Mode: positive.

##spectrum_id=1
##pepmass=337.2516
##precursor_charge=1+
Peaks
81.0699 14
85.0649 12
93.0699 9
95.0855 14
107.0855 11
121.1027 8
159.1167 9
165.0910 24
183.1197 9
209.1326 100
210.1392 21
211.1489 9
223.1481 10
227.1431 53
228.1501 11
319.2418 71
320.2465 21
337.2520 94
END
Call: Tentative composition C24H33O+. May be an in-source fragment. Observed at 4.4 min.
Fragment ions: m/z 337.2520 C24H33O+ precursor; m/z 319.2418 C24H31+ (H2O lost); m/z 228.1501 C16H20O+•; m/z 227.1431 C16H19O+; m/z 223.1481 C17H19+; m/z 211.1489 C16H19+; m/z 210.1392 C16H18+•; m/z 209.1326 C16H17+; m/z 159.1167 C12H15+; m/z 107.0855 C8H11+; m/z 95.0855 C7H11+; m/z 93.0699 C7H9+; m/z 85.0649 C5H9O+; m/z 81.0699 C6H9+

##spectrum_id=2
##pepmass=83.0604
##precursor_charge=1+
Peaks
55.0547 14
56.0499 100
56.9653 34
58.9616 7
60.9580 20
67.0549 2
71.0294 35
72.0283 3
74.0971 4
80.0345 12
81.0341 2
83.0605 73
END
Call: Composition C4H7N2+; not identified further. A better scan would help confirm this. Observed at 4.1 min.

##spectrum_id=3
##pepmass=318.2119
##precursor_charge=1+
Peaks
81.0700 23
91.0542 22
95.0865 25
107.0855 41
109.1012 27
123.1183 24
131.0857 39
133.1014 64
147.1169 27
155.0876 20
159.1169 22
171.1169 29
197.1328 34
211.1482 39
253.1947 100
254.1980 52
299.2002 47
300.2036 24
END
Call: Tentative composition C20H29O3+. What was isolated is the M+1 isotope of that ion. Observed at 4.1 min.

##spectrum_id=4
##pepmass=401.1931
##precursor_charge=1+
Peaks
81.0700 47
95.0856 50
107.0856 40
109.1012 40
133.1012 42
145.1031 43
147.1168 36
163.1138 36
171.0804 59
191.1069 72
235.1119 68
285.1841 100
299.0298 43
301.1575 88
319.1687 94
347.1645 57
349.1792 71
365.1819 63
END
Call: Tentative composition C21H30NaO6+. Another ion of the same compound would help confirm this. Observed at 4.2 min.
Fragment ions: m/z 191.1069 C12H15O2+; m/z 171.0804 C12H11O+; m/z 147.1168 C11H15+; m/z 133.1012 C10H13+; m/z 109.1012 C8H13+; m/z 107.0856 C8H11+; m/z 95.0856 C7H11+; m/z 81.0700 C6H9+

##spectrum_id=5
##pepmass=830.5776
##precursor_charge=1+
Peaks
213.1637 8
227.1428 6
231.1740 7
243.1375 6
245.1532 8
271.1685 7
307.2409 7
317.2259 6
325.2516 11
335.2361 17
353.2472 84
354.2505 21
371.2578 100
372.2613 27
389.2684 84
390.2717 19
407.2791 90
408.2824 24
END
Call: [2M+NH4]+ of C24H38O5; best candidate, uncertain: 3-alpha-7-beta-12-keto, CC(CCC(=O)O)C1CCC2C3C(O)CC4CC(O)CCC4(C)C3CC(=O)C12C. Likely class: Steroids and steroid derivatives. Another ion of the same compound would help confirm this. Observed at 4.1 min.
Fragment ions: m/z 407.2791 C24H39O5+; m/z 389.2684 C24H37O4+; m/z 371.2578 C24H35O3+; m/z 353.2472 C24H33O2+; m/z 335.2361 C24H31O+; m/z 325.2516 C23H33O+; m/z 317.2259 C24H29+; m/z 307.2409 C23H31+; m/z 271.1685 C18H23O2+; m/z 245.1532 C16H21O2+; m/z 243.1375 C16H19O2+; m/z 231.1740 C16H23O+; m/z 227.1428 C16H19O+; m/z 213.1637 C16H21+

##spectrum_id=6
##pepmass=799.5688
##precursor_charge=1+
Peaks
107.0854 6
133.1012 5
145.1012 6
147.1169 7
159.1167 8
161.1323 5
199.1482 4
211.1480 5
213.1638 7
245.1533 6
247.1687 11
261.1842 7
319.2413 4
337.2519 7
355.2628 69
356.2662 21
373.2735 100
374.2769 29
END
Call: Tentative composition C48H79O9+. Another ion of the same compound would help confirm this. Observed at 4.3 min.
Fragment ions: m/z 373.2735 C24H37O3+; m/z 355.2628 C24H35O2+; m/z 337.2519 C24H33O+; m/z 319.2413 C24H31+; m/z 261.1842 C17H25O2+; m/z 247.1687 C16H23O2+; m/z 245.1533 C16H21O2+; m/z 213.1638 C16H21+; m/z 211.1480 C16H19+; m/z 199.1482 C15H19+; m/z 161.1323 C12H17+; m/z 159.1167 C12H15+; m/z 147.1169 C11H15+; m/z 145.1012 C11H13+; m/z 133.1012 C10H13+; m/z 107.0854 C8H11+

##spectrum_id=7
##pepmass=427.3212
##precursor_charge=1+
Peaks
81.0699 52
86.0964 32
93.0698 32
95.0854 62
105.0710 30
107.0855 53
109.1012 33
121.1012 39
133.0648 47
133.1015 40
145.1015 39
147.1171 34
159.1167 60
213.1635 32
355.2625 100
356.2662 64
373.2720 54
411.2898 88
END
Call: Fragments with one fitting formula: 159.1167 C12H15+, 147.1171 C11H15+, 145.1015 C11H13+, 133.1015 C10H13+, 121.1012 C9H13+, 109.1012 C8H13+, 107.0855 C8H11+, 105.0710 C8H9+, 95.0854 C7H11+, 93.0698 C7H9+, 86.0964 C5H12N+, 81.0699 C6H9+. Possible markers: 86.0964 (leucine or isoleucine immonium). Observed at 4.2 min.

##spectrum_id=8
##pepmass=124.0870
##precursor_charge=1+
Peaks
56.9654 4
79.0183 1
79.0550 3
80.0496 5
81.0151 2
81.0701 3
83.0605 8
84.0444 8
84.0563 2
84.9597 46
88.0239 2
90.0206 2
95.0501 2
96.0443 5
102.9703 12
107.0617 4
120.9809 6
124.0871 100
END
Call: Tentative composition C6H10N3+. This spectrum alone may not be enough to confirm it. Observed at 4.2 min.

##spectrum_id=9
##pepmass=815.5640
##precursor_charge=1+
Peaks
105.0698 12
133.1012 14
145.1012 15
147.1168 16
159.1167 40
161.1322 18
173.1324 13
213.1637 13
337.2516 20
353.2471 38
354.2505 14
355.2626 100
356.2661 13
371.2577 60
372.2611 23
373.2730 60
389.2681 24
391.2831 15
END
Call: Tentative composition C48H77O10+. What was isolated is the M+2 isotope of that ion. Observed at 4.1 min.

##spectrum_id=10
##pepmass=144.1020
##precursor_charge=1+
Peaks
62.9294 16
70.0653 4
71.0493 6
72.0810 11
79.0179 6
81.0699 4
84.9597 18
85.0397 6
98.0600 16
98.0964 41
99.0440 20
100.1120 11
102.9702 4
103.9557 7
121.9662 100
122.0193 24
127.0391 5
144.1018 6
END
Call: Composition C7H14NO2+; not identified further. Much of the strong signal is not assigned to this ion. Observed at 4.2 min.

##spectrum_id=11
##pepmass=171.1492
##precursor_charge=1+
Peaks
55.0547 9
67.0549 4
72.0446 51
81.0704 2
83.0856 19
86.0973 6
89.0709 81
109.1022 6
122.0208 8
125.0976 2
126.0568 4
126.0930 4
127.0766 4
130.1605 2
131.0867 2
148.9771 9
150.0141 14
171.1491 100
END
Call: [M+H]+ of C9H18N2O; best candidate, uncertain: 3-Cyclohexyl-1,1-dimethylurea, CN(C)C(=O)NC1CCCCC1. Observed at 4.2 min.
Fragment ions: m/z 171.1491 C9H19N2O+ precursor; m/z 109.1022 C8H13+ (CH6N2O lost); m/z 89.0709 C3H9N2O+ (C6H10 lost); m/z 86.0973 C5H12N+ (C4H7NO lost); m/z 83.0856 C6H11+ (C3H8N2O lost); m/z 72.0446 C3H6NO+ (C6H13N lost); m/z 67.0549 C5H7+; m/z 55.0547 C4H7+
Possible structures for C9H18N2O [M+H]+ (probability): 3-Cyclohexyl-1,1-dimethylurea, CN(C)C(=O)NC1CCCCC1 (62%); none of these (38%)

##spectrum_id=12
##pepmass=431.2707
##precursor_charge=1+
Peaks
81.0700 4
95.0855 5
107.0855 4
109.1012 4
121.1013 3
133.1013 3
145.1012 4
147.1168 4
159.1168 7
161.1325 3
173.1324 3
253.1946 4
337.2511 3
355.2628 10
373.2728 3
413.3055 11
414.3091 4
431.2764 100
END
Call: Fragments with one fitting formula: 173.1324 C13H17+, 161.1325 C12H17+, 159.1168 C12H15+, 147.1168 C11H15+, 145.1012 C11H13+, 133.1013 C10H13+, 121.1013 C9H13+, 109.1012 C8H13+, 107.0855 C8H11+, 95.0855 C7H11+, 81.0700 C6H9+. Observed at 4.1 min.

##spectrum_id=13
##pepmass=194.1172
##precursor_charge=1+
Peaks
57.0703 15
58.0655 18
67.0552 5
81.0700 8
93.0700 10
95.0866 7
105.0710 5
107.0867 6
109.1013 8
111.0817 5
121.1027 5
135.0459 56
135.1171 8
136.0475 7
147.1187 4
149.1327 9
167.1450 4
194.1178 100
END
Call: Likely formula C11H16NO2 ([M]+, ion C11H16NO2+). Observed at 4.2 min.
Fragment ions: m/z 194.1178 C11H16NO2+ precursor; m/z 135.1171 C10H15+ (CHNO2 lost); m/z 109.1013 C8H13+ (C3H3NO2 lost); m/z 107.0867 C8H11+ (C3H5NO2 lost); m/z 105.0710 C8H9+ (C3H7NO2 lost); m/z 95.0866 C7H11+ (C4H5NO2 lost); m/z 93.0700 C7H9+; m/z 81.0700 C6H9+; m/z 67.0552 C5H7+; m/z 58.0655 C3H8N+; m/z 57.0703 C4H9+
Possible structures for C11H16NO2 [M]+ (probability): (4-carboxyphenyl)methyl-trimethylazanium, C[N+](C)(C)Cc1ccc(C(=O)O)cc1 (46%); none of these (54%)

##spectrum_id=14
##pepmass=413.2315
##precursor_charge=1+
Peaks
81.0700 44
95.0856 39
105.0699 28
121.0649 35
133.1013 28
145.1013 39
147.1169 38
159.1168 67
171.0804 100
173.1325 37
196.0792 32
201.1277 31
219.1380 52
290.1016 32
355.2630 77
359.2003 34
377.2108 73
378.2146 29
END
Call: Tentative composition C25H33O5+. Observed at 4.1 min.
Fragment ions: m/z 377.2108 C25H29O3+ (2 H2O lost); m/z 359.2003 C25H27O2+ (3 H2O lost); m/z 219.1380 C14H19O2+; m/z 201.1277 C14H17O+; m/z 173.1325 C13H17+; m/z 171.0804 C12H11O+; m/z 159.1168 C12H15+; m/z 147.1169 C11H15+; m/z 145.1013 C11H13+; m/z 133.1013 C10H13+; m/z 121.0649 C8H9O+; m/z 105.0699 C8H9+; m/z 95.0856 C7H11+; m/z 81.0700 C6H9+

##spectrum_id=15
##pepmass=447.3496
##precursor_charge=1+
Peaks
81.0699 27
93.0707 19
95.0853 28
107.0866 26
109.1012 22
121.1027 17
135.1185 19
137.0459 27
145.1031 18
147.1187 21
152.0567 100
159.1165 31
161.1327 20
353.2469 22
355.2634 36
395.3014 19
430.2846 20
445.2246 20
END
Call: Tentative composition C28H47O4+. A better scan would help confirm this. Much of the strong signal is not assigned to this ion. Observed at 4.3 min.

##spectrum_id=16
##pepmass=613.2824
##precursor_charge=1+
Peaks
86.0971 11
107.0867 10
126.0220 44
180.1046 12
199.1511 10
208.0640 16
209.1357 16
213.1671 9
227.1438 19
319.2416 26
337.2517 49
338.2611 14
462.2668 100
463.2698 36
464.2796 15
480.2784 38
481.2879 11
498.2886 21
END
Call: [M+NH4]+ of C26H45NO10S2; a weak lead is 3-Sulfocholyltaurine, CC(CCC(=O)NCCS(=O)(=O)O)C1CCC2C3C(O)CC4CC(OS(=O)(=O)O)CCC4(C)C3CC(O)C12C or something close to it. Likely class: Steroids and steroid derivatives. Observed at 4.2 min.
Fragment ions: m/z 498.2886 C23H48NO6S2+; m/z 462.2668 C22H40NO9+; m/z 338.2611 C24H34O+•; m/z 227.1438 C16H19O+; m/z 213.1671 C13H25S+; m/z 209.1357 C13H21S+; m/z 208.0640 C7H14NO4S+; m/z 199.1511 C12H23S+; m/z 180.1046 C7H18NO2S+; m/z 126.0220 C2H8NO3S+; m/z 107.0867 C8H11+; m/z 86.0971 C5H12N+
Possible structures for C26H45NO10S2 [M+NH4]+ (probability): 3-Sulfocholyltaurine, CC(CCC(=O)NCCS(=O)(=O)O)C1CCC2C3C(O)CC4CC(OS(=O)(=O)O)CCC4(C)C3CC(O)C12C (28%); CC(CCC(=O)NCCS(=O)(=O)O)C1CCC2C3C(OS(=O)(=O)O)CC4CC(O)CCC4(C)C3CC(O)C12C (14%); CC(CCC(=O)NCCS(=O)(=O)O)C1CCC2C3C(O)CC4CC(O)CCC4(C)C3CC(OS(=O)(=O)O)C12C (in silico) (3%); none of these (55%)

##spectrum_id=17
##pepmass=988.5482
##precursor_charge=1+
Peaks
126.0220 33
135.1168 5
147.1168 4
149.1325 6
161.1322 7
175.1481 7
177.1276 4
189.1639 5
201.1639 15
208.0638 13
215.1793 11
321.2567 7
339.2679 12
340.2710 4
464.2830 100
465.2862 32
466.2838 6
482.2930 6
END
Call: Fragments with one fitting formula: 161.1322 C12H17+, 149.1325 C11H17+. Observed at 4.2 min.

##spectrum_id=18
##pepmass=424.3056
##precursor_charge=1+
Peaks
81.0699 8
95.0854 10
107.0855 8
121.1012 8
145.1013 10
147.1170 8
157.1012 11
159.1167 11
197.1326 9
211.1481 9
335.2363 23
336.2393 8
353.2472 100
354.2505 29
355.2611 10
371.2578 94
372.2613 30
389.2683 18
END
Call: [M+NH4]+ of C24H38O5; probably 3-Dehydrocholic acid, CC(CCC(=O)O)C1CCC2C3C(O)CC4CC(=O)CCC4(C)C3CC(O)C12C or a near isomer. Likely class: Steroids and steroid derivatives. Observed at 4.3 min.
Fragment ions: m/z 389.2683 C24H37O4+ (H2O + NH3 lost); m/z 371.2578 C24H35O3+ (2 H2O + NH3 lost); m/z 353.2472 C24H33O2+ (H9NO3 lost); m/z 335.2363 C24H31O+ (H11NO4 lost); m/z 211.1481 C16H19+; m/z 197.1326 C15H17+; m/z 159.1167 C12H15+; m/z 157.1012 C12H13+; m/z 147.1170 C11H15+; m/z 145.1013 C11H13+; m/z 121.1012 C9H13+; m/z 107.0855 C8H11+; m/z 95.0854 C7H11+; m/z 81.0699 C6H9+
Possible structures for C24H38O5 [M+NH4]+ (probability): 3-Dehydrocholic acid, CC(CCC(=O)O)C1CCC2C3C(O)CC4CC(=O)CCC4(C)C3CC(O)C12C (38%); none of these (62%)

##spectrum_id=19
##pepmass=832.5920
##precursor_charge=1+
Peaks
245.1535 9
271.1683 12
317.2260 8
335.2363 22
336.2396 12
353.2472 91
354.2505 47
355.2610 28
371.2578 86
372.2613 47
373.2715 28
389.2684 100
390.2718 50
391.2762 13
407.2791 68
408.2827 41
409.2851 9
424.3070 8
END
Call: Not annotated. Observed at 4.1 min.

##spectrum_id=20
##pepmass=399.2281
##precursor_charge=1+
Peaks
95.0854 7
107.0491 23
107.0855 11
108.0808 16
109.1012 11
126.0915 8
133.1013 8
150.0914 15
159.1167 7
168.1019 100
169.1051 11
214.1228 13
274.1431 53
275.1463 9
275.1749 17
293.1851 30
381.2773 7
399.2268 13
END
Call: Likely formula C23H30N2O4 ([M+H]+, ion C23H31N2O4+). Observed at 4.0 min.
Fragment ions: m/z 399.2268 C23H31N2O4+ precursor; m/z 293.1851 C16H25N2O3+; m/z 275.1749 C16H23N2O2+; m/z 274.1431 C16H20NO3+; m/z 214.1228 C14H16NO+; m/z 168.1019 C9H14NO2+; m/z 159.1167 C12H15+; m/z 150.0914 C9H12NO+; m/z 133.1013 C10H13+; m/z 126.0915 C7H12NO+; m/z 109.1012 C8H13+; m/z 108.0808 C7H10N+; m/z 107.0855 C8H11+; m/z 107.0491 C7H7O+; m/z 95.0854 C7H11+

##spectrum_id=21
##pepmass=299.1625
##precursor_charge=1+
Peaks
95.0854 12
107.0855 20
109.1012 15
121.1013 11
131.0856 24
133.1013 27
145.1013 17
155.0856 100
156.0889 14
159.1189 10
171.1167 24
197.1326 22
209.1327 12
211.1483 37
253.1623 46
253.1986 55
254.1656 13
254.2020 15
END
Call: Fragments with one fitting formula: 171.1167 C13H15+, 155.0856 C12H11+, 145.1013 C11H13+, 133.1013 C10H13+, 131.0856 C10H11+, 121.1013 C9H13+, 109.1012 C8H13+, 107.0855 C8H11+, 95.0854 C7H11+. Observed at 4.1 min.

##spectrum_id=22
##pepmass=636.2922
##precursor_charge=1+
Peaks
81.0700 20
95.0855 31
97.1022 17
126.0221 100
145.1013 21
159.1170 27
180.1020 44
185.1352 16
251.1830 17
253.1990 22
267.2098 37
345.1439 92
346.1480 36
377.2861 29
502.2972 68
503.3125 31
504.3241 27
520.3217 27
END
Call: Fragments with one fitting formula: 159.1170 C12H15+, 145.1013 C11H13+, 97.1022 C7H13+, 95.0855 C7H11+, 81.0700 C6H9+. Observed at 4.2 min.

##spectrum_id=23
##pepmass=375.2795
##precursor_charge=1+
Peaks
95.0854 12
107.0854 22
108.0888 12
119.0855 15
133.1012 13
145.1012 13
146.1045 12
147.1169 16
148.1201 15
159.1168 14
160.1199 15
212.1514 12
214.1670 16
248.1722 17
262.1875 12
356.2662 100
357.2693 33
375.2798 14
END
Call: Fragments with one fitting formula: 159.1168 C12H15+, 147.1169 C11H15+, 145.1012 C11H13+, 133.1012 C10H13+, 119.0855 C9H11+, 107.0854 C8H11+, 95.0854 C7H11+. Observed at 4.4 min.

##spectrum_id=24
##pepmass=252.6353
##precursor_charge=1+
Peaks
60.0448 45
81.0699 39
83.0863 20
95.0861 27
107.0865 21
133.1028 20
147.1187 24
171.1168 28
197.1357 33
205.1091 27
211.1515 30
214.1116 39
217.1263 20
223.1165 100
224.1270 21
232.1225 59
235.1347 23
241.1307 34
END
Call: Unknown. Observed at 4.1 min.

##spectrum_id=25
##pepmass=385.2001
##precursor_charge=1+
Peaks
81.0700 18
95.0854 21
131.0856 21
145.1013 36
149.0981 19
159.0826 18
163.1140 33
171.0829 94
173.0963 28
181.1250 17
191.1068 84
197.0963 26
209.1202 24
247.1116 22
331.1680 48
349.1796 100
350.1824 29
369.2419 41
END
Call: Tentative composition C23H29O5+. Observed at 4.2 min.
Fragment ions: m/z 349.1796 C23H25O3+ (2 H2O lost); m/z 331.1680 C23H23O2+ (3 H2O lost); m/z 197.0963 C14H13O+; m/z 191.1068 C12H15O2+; m/z 173.0963 C12H13O+; m/z 145.1013 C11H13+; m/z 131.0856 C10H11+; m/z 95.0854 C7H11+; m/z 81.0700 C6H9+

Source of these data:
Source: Mus musculus
Instrument: Q-Exactive
Preparation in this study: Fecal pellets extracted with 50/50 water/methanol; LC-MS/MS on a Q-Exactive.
Treatment: intermittent hypoxia (IHH)
Time: collection 15
Medium: high-fat diet
Latitude and longitude as deposited: 32.84 N, 117.26 W
Setting: In chamber
Genotype: LDLR knockout
Material: feces
Dose: 8 weeks
Cage: 2
Extract: 50/50 water/methanol
Title: Mouse Fecal Metabolites
